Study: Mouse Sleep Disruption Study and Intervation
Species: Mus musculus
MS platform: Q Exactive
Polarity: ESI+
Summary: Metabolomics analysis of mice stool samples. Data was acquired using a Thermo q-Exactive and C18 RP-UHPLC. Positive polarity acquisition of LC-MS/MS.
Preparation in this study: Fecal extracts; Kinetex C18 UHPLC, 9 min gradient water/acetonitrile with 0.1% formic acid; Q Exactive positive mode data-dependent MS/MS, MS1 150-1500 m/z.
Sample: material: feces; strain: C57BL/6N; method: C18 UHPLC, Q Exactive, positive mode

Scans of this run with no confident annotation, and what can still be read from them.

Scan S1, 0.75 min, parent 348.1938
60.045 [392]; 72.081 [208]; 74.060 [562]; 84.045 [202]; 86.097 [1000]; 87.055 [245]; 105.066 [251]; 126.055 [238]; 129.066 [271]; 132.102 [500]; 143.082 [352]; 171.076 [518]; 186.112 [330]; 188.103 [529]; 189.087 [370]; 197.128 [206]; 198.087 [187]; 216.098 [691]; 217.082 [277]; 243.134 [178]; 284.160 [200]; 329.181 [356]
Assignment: Fragments with one fitting formula: 129.066 C5H9N2O2+, 105.066 C3H9N2O2+, 87.055 C3H7N2O+, 86.097 C5H12N+, 84.045 C4H6NO+, 74.060 C3H8NO+, 72.081 C4H10N+, 60.045 C2H6NO+. Commonly read as 86.097 (leucine or isoleucine immonium), 84.045 (glutamate or glutamine fragment), though other structures fit. No confident formula. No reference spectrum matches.

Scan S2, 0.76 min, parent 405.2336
60.045 [96] "C2H6NO+"; 70.065 [96] "C4H8N+"; 72.081 [189] "C4H10N+"; 74.060 [211] "C3H8NO+"; 84.044 [85] "C4H6NO+"; 84.081 [88] "C5H10N+"; 86.097 [1000] "C5H12N+"; 87.100 [78]; 120.066 [91]; 132.102 [91] "C6H14NO2+"; 136.075 [84] "C8H10NO+"; 143.118 [81] "C7H15N2O+"; 157.134 [106] "C8H17N2O+"; 173.092 [101] "C7H13N2O3+"; 173.129 [99] "C8H17N2O2+"; 187.144 [213] "C9H19N2O2+"; 201.123 [87] "C9H17N2O3+"; 215.139 [168] "C10H19N2O3+"; 233.149 [82] "C10H21N2O4+"; 235.144 [171]; 263.138 [82] "C14H19N2O3+"; 352.187 [94] "C17H26N3O5+ (2 H2O + NH3 lost)"
Assignment: Ion formula probably C17H33N4O7+. Confidence 0.68.

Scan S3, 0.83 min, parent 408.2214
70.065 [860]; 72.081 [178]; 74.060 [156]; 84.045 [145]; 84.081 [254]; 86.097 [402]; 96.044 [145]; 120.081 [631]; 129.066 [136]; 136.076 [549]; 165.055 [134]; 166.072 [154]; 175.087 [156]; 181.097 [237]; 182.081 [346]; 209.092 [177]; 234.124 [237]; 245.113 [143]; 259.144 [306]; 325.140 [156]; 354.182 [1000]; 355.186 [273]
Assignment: Fragments with one fitting formula: 129.066 C5H9N2O2+, 86.097 C5H12N+, 84.081 C5H10N+, 84.045 C4H6NO+, 74.060 C3H8NO+, 72.081 C4H10N+, 70.065 C4H8N+. Commonly read as 86.097 (leucine or isoleucine immonium), 84.081 (lysine or pipecolate immonium), 70.065 (proline immonium), though other structures fit. No confident formula. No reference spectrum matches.

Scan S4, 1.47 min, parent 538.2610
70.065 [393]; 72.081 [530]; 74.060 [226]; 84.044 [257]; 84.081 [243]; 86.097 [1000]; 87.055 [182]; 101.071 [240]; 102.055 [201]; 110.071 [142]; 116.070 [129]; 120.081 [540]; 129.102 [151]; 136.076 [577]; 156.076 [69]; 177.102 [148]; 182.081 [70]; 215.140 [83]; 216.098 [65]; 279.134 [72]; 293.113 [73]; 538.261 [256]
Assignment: Fragments with one fitting formula: 156.076 C6H10N3O2+, 116.070 C5H10NO2+, 102.055 C4H8NO2+, 101.071 C4H9N2O+, 87.055 C3H7N2O+, 86.097 C5H12N+, 84.081 C5H10N+, 84.044 C4H6NO+, 74.060 C3H8NO+, 72.081 C4H10N+, 70.065 C4H8N+. Commonly read as 86.097 (leucine or isoleucine immonium), 84.081 (lysine or pipecolate immonium), 84.044 (glutamate or glutamine fragment), though other structures fit. No confident formula. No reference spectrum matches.

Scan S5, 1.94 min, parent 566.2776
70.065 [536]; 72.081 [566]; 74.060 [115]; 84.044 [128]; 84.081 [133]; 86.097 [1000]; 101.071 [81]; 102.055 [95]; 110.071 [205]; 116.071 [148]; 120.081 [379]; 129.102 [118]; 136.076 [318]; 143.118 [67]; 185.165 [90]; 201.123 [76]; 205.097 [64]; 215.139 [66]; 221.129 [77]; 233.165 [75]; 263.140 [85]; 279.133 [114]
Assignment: Fragments with one fitting formula: 116.071 C5H10NO2+, 102.055 C4H8NO2+, 101.071 C4H9N2O+, 86.097 C5H12N+, 84.081 C5H10N+, 84.044 C4H6NO+, 74.060 C3H8NO+, 72.081 C4H10N+, 70.065 C4H8N+. Commonly read as 86.097 (leucine or isoleucine immonium), 70.065 (proline immonium), though other structures fit. No confident formula. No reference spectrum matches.

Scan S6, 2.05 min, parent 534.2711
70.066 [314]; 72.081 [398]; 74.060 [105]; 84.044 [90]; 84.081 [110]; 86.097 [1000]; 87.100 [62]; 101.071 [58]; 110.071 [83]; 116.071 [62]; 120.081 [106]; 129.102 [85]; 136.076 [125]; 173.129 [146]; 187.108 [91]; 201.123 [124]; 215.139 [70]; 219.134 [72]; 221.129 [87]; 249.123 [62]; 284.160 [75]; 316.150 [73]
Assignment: Fragments with one fitting formula: 116.071 C5H10NO2+, 101.071 C4H9N2O+, 86.097 C5H12N+, 84.081 C5H10N+, 84.044 C4H6NO+, 74.060 C3H8NO+, 72.081 C4H10N+, 70.066 C4H8N+. Commonly read as 86.097 (leucine or isoleucine immonium), 70.066 (proline immonium), though other structures fit. No confident formula. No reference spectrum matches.

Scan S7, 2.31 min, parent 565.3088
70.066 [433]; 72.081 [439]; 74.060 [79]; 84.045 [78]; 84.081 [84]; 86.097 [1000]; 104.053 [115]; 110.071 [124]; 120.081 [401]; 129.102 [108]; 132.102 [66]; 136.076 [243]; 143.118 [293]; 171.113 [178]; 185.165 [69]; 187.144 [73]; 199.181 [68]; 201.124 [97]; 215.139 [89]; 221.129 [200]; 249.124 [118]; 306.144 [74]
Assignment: Fragments with one fitting formula: 86.097 C5H12N+, 84.081 C5H10N+, 84.045 C4H6NO+, 74.060 C3H8NO+, 72.081 C4H10N+, 70.066 C4H8N+. Commonly read as 86.097 (leucine or isoleucine immonium), 70.066 (proline immonium), though other structures fit. No confident formula. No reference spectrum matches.

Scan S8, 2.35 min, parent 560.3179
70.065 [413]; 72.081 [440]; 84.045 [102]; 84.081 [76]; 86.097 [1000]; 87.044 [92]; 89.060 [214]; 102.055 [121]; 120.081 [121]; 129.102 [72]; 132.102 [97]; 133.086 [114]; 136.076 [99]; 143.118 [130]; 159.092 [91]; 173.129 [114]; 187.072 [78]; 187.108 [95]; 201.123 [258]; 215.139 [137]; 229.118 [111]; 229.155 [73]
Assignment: Fragments with one fitting formula: 102.055 C4H8NO2+, 89.060 C4H9O2+, 87.044 C4H7O2+, 86.097 C5H12N+, 84.081 C5H10N+, 84.045 C4H6NO+, 72.081 C4H10N+, 70.065 C4H8N+. Commonly read as 89.060 (polyethylene glycol unit), 86.097 (leucine or isoleucine immonium), 70.065 (proline immonium), though other structures fit. No confident formula. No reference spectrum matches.

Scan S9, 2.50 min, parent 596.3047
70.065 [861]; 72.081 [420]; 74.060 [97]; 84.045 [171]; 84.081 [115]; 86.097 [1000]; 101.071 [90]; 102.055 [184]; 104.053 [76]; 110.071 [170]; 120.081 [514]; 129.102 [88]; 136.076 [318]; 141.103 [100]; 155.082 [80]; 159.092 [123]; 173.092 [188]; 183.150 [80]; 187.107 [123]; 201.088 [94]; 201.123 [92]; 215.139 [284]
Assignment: Fragments with one fitting formula: 159.092 C10H11N2+, 141.103 C7H13N2O+, 102.055 C4H8NO2+, 101.071 C4H9N2O+, 86.097 C5H12N+, 84.081 C5H10N+, 84.045 C4H6NO+, 74.060 C3H8NO+, 72.081 C4H10N+, 70.065 C4H8N+. Commonly read as 86.097 (leucine or isoleucine immonium), 84.045 (glutamate or glutamine fragment), 70.065 (proline immonium), though other structures fit. No confident formula. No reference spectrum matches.

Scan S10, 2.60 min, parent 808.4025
56.050 [53] "C3H6N+"; 70.065 [880] "C4H8N+"; 72.081 [352] "C4H10N+"; 74.060 [66] "C3H8NO+"; 84.045 [190] "C4H6NO+"; 84.081 [116] "C5H10N+"; 86.097 [1000] "C5H12N+"; 102.055 [106] "C4H8NO2+"; 104.053 [187]; 110.071 [117] "C5H8N3+"; 116.071 [120] "C5H10NO2+"; 120.081 [413]; 129.102 [63]; 136.076 [274] "C8H10NO+"; 159.092 [133] "C10H11N2+"; 173.128 [141] "C8H17N2O2+"; 185.091 [62] "C8H13N2O3+"; 201.123 [135] "C9H17N2O3+"; 213.087 [121]; 215.140 [166] "C10H19N2O3+"; 249.123 [57] "C13H17N2O3+"; 481.192 [57]
Assignment: Ion formula probably C37H58N7O13+. This scan alone may not settle the call. Confidence 0.69.

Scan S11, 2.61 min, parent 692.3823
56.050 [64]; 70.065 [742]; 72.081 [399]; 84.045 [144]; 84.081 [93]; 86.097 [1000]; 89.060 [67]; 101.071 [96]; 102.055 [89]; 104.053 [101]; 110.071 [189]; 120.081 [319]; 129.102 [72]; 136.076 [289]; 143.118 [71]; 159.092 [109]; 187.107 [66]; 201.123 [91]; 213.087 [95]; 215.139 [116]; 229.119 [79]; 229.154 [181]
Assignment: Fragments with one fitting formula: 159.092 C10H11N2+, 102.055 C4H8NO2+, 101.071 C4H9N2O+, 89.060 C4H9O2+, 86.097 C5H12N+, 84.081 C5H10N+, 84.045 C4H6NO+, 72.081 C4H10N+, 70.065 C4H8N+, 56.050 C3H6N+. Commonly read as 86.097 (leucine or isoleucine immonium), 70.065 (proline immonium), though other structures fit. No confident formula. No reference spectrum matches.

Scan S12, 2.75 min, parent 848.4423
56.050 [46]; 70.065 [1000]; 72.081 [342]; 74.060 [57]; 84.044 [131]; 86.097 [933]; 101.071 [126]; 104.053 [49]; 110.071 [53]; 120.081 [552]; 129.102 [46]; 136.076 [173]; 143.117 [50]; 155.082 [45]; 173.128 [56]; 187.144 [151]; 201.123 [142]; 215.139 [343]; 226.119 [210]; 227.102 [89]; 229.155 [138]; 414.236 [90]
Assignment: Fragments with one fitting formula: 101.071 C4H9N2O+, 86.097 C5H12N+, 84.044 C4H6NO+, 74.060 C3H8NO+, 72.081 C4H10N+, 70.065 C4H8N+. Commonly read as 86.097 (leucine or isoleucine immonium), 70.065 (proline immonium), though other structures fit. No confident formula. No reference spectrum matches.

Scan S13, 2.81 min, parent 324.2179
70.065 [112] "C4H8N+"; 81.070 [126] "C6H9+"; 86.096 [1000] "C5H12N+"; 91.054 [160] "C7H7+"; 93.070 [134] "C7H9+"; 104.052 [104]; 105.070 [233] "C8H9+"; 119.086 [127] "C9H11+"; 120.081 [478]; 131.086 [225] "C10H11+"; 132.102 [516] "C6H14NO2+"; 133.101 [667] "C10H13+"; 147.117 [312] "C11H15+"; 149.096 [121] "C10H13O+"; 151.075 [121] "C9H11O2+"; 151.112 [261] "C10H15O+"; 166.086 [214] "C9H12NO2+"; 168.102 [119] "C9H14NO2+"; 175.112 [237] "C12H15O+"; 193.122 [169] "C12H17O2+"; 260.200 [102] "C17H26NO+ (CH2O2 + H2O lost)"; 324.217 [104] "precursor"
Assignment: Likely JA-L-Ile, CCC=CCC1C(=O)CCC1CC(=O)NC(C(=O)O)C(C)CC or a close isomer (C18H29NO4, [M+H]+). Class: Carboxylic acids and derivatives. Confidence 0.89.
Chance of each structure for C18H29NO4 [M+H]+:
  89% JA-L-Ile, CCC=CCC1C(=O)CCC1CC(=O)NC(C(=O)O)C(C)CC
  3% CCC=CCC1C(=O)CCC1CC(=O)NC(CC(C)C)C(=O)O
  8% none of these

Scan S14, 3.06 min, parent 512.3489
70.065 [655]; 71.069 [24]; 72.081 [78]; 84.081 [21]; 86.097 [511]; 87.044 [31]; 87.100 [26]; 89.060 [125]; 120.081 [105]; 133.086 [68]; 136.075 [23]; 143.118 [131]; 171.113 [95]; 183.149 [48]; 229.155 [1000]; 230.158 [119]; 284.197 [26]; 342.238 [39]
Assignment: Fragments with one fitting formula: 89.060 C4H9O2+, 86.097 C5H12N+, 72.081 C4H10N+, 70.065 C4H8N+. Commonly read as 86.097 (leucine or isoleucine immonium), 70.065 (proline immonium), though other structures fit. No confident formula. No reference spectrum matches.

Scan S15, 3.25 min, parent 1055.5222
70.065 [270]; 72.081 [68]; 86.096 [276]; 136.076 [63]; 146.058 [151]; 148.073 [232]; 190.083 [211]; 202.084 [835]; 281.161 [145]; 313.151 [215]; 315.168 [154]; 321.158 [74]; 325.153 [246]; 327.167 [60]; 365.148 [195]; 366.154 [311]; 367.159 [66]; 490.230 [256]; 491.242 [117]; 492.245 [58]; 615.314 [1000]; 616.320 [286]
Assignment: Fragments with one fitting formula: 86.096 C5H12N+, 72.081 C4H10N+, 70.065 C4H8N+. Commonly read as 86.096 (leucine or isoleucine immonium), 70.065 (proline immonium), though other structures fit. No confident formula. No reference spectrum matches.
